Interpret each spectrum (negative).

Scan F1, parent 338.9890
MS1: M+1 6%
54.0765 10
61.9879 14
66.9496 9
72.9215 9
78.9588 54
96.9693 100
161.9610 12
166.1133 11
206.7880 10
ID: Ion formula C6H13O12P2-; adduct and structure open. A better scan would help confirm this. Retention time: 13.3 min. CE 35.

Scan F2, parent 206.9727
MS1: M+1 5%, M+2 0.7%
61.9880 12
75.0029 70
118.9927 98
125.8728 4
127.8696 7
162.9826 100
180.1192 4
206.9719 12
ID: Likely inorganic or metal-containing ion. A better scan would help confirm this. Retention time: 13.3 min. CE 35.

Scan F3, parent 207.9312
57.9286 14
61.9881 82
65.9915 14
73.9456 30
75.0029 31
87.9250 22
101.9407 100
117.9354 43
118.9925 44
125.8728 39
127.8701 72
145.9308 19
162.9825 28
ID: Likely inorganic or metal-containing ion. The spectrum may be mixed. Retention time: 13.3 min. CE 35.

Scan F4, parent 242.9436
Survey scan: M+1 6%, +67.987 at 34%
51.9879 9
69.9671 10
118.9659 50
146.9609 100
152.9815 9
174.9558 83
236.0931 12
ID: Likely inorganic or metal-containing ion. A better scan would help confirm this. Retention time: 13.3 min. CE 35.

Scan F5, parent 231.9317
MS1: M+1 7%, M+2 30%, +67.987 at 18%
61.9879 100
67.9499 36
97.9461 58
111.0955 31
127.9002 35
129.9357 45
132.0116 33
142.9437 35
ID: Likely inorganic or metal-containing ion. Retention time: 13.3 min. CE 35.

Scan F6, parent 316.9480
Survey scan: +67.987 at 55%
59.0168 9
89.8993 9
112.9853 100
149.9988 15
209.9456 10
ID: Likely inorganic or metal-containing ion. Retention time: 13.3 min. CE 35.

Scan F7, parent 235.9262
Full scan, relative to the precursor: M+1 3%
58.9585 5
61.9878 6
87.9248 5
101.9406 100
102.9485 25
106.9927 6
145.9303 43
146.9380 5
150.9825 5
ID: Likely inorganic or metal-containing ion. Retention time: 13.3 min. CE 35.

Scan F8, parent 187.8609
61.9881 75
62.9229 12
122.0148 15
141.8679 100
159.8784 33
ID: Likely inorganic or metal-containing ion. Retention time: 13.3 min. CE 35.

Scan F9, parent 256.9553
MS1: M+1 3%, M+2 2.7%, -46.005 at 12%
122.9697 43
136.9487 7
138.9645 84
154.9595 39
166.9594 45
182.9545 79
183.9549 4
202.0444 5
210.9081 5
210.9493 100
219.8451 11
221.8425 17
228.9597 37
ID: Likely inorganic or metal-containing ion. Retention time: 13.3 min. CE 35.

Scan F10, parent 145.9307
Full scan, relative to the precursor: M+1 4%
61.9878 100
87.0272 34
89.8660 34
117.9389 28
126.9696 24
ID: Likely inorganic or metal-containing ion. Retention time: 13.3 min. CE 35.

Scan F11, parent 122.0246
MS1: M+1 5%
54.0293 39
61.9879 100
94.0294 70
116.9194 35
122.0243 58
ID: Ion formula C6H4NO2-; adduct and structure open. Much of the strong signal is not assigned to this ion. Retention time: 13.3 min. CE 35.

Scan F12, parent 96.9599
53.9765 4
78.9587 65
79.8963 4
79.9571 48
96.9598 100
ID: Likely inorganic or metal-containing ion. A better scan would help confirm this. Retention time: 13.3 min. CE 35.

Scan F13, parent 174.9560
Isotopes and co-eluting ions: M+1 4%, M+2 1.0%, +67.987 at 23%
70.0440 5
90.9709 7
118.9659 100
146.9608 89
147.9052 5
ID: Reads as calcium adduct ion (CaC3H3O6-). Retention time: 13.4 min. CE 35.

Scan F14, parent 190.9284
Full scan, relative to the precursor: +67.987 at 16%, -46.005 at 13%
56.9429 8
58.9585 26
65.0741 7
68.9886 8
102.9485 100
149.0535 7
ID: Likely inorganic or metal-containing ion. Retention time: 13.4 min. CE 35.

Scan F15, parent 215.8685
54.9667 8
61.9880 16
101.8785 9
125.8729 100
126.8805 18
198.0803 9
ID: Likely inorganic or metal-containing ion. Retention time: 13.4 min. CE 35.

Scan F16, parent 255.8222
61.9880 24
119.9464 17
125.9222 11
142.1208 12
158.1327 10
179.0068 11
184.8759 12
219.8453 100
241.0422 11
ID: Likely inorganic or metal-containing ion. A better scan would help confirm this. Retention time: 13.4 min. CE 35.

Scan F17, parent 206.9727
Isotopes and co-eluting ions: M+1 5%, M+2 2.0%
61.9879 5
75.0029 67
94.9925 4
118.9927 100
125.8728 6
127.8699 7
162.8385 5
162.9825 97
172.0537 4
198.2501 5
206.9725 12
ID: Likely inorganic or metal-containing ion. Retention time: 13.4 min. CE 35.

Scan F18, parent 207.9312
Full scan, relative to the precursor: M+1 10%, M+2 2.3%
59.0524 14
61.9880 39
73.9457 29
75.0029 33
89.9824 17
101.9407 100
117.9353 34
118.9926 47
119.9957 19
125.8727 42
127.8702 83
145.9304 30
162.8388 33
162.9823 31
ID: Likely inorganic or metal-containing ion. Retention time: 13.4 min. CE 35.

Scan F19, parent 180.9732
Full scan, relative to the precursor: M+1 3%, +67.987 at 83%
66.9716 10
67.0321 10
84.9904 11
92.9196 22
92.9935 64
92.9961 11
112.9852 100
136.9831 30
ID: Likely inorganic or metal-containing ion. Retention time: 13.4 min. CE 35.

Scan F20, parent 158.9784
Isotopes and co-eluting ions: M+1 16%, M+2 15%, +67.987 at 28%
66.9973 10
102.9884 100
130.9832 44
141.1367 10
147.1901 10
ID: Reads as magnesium adduct ion (MgC3H3O6-). A better scan would help confirm this. Retention time: 13.4 min. CE 35.

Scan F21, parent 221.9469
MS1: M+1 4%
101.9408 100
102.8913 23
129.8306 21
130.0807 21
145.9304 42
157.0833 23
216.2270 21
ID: Likely inorganic or metal-containing ion. Retention time: 13.4 min. CE 35.

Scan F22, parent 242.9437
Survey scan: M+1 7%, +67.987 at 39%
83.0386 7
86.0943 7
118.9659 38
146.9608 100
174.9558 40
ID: Likely inorganic or metal-containing ion. A better scan would help confirm this. Retention time: 13.4 min. CE 35.

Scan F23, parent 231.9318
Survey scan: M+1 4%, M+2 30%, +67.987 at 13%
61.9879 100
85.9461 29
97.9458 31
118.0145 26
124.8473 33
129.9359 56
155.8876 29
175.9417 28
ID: Likely inorganic or metal-containing ion. Retention time: 13.4 min. CE 35.

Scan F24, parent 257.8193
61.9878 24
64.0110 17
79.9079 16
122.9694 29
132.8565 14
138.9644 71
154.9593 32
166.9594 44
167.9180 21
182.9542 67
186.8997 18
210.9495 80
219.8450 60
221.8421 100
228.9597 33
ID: Likely inorganic or metal-containing ion. Retention time: 13.4 min. CE 35.

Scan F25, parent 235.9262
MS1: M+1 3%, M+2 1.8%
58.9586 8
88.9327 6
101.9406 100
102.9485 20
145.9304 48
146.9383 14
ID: Likely inorganic or metal-containing ion. Retention time: 13.4 min. CE 35.

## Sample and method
Sample origin: Vibrio cholerae
Instrument: Thermo Fusion Orbitrap
Method: rp neg
Material: bacterial cells
Strain: N16961 background
This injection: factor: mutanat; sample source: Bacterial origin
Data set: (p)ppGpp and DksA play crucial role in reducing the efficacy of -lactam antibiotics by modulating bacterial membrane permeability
